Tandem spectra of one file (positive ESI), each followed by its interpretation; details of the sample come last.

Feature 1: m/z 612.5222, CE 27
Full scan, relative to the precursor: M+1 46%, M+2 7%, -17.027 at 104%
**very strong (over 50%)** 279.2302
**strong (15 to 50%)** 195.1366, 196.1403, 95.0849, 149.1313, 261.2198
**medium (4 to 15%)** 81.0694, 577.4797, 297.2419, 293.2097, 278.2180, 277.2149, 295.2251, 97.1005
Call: Likely formula C36H66O6 ([M+NH4]+, ion C36H70NO6+). This scan alone may not settle the call. Observed at 497 s.

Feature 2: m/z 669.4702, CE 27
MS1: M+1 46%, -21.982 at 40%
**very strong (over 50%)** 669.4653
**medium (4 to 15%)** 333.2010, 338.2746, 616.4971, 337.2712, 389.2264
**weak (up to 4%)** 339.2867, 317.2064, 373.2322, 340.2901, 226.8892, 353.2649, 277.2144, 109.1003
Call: Likely formula C39H66O7 ([M+Na]+, ion C39H66NaO7+). Another ion of the same compound would help confirm this. Observed at 496 s.

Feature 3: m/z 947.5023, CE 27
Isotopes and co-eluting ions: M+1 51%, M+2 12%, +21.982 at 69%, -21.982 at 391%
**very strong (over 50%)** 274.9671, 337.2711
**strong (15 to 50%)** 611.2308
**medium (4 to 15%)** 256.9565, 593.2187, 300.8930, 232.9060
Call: Assigned ions: 611.2308 C24H46NaO12P2+, 337.2711 C21H37O3+, 274.9671 C3H10NaO9P2+, 256.9565 C3H8NaO8P2+. Tentatively CCCCCC=CCC=CCCCCCCCC(=O)OCC(O)COP(=O)(O)OCC(O)COP(=O)(O)OCC(O)COC(=O)CCCCCCCC=CCC=CCCCCC or a related isomer (C45H82O15P2, [M+Na]+). Observed at 496 s.
Possible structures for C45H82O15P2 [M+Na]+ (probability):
0.65 CCCCCC=CCC=CCCCCCCCC(=O)OCC(O)COP(=O)(O)OCC(O)COP(=O)(O)OCC(O)COC(=O)CCCCCCCC=CCC=CCCCCC
0.35 not listed

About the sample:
Organism or sample type: Helicoverpa armigera
Acquired on: Thermo Fusion Tribrid Orbitrap
Study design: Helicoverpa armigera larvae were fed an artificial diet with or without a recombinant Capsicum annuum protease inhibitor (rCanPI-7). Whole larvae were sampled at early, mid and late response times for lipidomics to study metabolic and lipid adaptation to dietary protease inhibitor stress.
Material: whole larvae
Treatment: artificial diet (control)
Medium: artificial diet
Method: positive mode
Time: early response (0.5-6 h)
Dataset: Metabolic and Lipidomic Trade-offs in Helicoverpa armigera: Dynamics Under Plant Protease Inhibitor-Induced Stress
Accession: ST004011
